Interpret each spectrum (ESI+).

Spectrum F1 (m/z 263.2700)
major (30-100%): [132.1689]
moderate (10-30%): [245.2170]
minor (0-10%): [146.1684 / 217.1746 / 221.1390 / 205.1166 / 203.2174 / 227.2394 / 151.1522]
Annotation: Ion formula probably C14H35N2O2+. This scan alone may not settle the call. Some main peaks are unassigned, so the spectrum may be mixed. RT 14.1 min.

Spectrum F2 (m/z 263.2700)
major (30-100%): [132.1385 [C7H18NO+ (loss of C7H17NO)]]
moderate (10-30%): [104.9923]
minor (0-10%): [245.1535 / 245.2268 / 123.0806 / 203.1073 / 217.1226 / 245.1176 / 109.1012 / 137.0965 / 217.1590 / 175.1118 / 205.0856 / 146.1543]
Annotation: Ion formula probably C14H35N2O2+. Estimated probability 0.74. RT 14.1 min.

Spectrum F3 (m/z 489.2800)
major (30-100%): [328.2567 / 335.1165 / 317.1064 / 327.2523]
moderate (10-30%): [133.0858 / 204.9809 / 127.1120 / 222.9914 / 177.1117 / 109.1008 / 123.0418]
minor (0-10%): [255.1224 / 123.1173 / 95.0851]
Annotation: Low-mass fragments fit 127.1120 C8H15O+, 123.1173 C9H15+, 109.1008 C8H13+, 95.0851 C7H11+. RT 14.1 min.

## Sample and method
Acquired on: LTQ Velos ETD
Study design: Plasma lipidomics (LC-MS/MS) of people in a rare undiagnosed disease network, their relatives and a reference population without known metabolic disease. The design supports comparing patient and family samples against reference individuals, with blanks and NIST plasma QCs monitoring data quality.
Run type: pooled QC
Method: LC-MS/MS lipidomics positive mode
Study: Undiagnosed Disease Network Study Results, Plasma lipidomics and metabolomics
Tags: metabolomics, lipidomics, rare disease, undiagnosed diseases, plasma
